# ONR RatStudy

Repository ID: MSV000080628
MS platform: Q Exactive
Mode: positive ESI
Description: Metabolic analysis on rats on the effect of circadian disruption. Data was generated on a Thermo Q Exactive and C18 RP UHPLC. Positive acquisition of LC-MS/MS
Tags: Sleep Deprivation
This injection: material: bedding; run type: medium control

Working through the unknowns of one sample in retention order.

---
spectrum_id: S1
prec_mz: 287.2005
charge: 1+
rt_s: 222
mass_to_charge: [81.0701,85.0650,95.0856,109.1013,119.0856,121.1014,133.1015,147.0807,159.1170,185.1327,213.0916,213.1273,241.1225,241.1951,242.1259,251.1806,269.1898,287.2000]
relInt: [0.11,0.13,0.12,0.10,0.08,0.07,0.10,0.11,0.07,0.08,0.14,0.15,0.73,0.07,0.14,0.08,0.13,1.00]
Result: Losses from the precursor: H2O to 269.1898, 2 H2O to 251.1806. Assigned ions: 269.1898 C19H25O+, 213.1273 C15H17O+. Ion formula C19H27O2+; adduct and structure open.

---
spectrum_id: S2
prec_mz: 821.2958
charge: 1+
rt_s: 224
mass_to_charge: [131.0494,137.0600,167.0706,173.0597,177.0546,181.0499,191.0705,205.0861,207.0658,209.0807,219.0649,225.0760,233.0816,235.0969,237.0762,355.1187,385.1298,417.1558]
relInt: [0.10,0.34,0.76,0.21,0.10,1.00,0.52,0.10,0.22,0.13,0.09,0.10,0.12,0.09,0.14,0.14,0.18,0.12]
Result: Best ion formula, uncertain: C43H49O16+.

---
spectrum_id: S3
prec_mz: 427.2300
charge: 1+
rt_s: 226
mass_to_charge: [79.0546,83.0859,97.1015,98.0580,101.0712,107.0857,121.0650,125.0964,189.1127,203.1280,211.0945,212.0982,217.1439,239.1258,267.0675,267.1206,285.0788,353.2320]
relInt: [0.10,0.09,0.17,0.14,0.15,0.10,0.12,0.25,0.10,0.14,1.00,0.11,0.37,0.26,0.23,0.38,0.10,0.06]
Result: By mass alone: 107.0857 C8H11+, 101.0712 C4H9N2O+, 97.1015 C7H13+.

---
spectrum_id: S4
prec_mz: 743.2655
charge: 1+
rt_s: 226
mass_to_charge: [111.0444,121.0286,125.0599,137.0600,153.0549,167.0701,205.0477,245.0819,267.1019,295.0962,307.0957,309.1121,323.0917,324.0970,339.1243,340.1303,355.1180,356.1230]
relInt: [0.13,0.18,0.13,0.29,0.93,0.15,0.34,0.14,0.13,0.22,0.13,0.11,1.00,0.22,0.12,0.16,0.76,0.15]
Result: By mass alone: 111.0444 C6H7O2+. Candidate ion formulas, none certain: C39H44NaO13+, score 0.10.

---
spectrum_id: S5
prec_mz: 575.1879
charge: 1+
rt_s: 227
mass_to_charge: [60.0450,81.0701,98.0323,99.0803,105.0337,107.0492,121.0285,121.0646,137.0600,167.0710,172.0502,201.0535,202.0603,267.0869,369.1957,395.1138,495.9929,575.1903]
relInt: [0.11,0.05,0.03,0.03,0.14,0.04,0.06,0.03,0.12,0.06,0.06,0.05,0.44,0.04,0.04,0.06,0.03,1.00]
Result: By mass alone: 81.0701 C6H9+, 60.0450 C2H6NO+.

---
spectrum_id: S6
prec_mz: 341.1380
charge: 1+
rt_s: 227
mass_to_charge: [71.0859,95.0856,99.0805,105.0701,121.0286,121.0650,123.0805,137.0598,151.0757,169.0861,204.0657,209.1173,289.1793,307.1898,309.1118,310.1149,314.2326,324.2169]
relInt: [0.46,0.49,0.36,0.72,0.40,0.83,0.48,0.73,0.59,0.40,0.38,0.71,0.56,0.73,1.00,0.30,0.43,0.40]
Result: Losses from the precursor: CH4O to 309.1118. Fragments: 309.1118 C19H17O4+, 137.0598 C8H9O2+, 121.0650 C8H9O+, 105.0701 C8H9+. Best ion formula, uncertain: C20H21O5+.

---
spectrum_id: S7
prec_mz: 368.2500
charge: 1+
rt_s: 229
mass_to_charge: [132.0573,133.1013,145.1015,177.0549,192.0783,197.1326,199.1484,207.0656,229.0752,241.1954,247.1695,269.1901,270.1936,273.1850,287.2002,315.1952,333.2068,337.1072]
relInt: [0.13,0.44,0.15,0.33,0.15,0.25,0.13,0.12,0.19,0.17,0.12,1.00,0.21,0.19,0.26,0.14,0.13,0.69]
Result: By mass alone: 145.1015 C11H13+, 133.1013 C10H13+.

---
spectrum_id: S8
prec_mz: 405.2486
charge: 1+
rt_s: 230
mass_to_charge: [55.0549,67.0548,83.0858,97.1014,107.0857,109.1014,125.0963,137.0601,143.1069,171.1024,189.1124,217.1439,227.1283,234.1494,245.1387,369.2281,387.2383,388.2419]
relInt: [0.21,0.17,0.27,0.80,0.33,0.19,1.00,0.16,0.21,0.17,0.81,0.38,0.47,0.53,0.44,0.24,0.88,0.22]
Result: Losses from the precursor: H2O to 387.2383, 2 H2O to 369.2281. Best ion formula, uncertain: C20H37O8+.
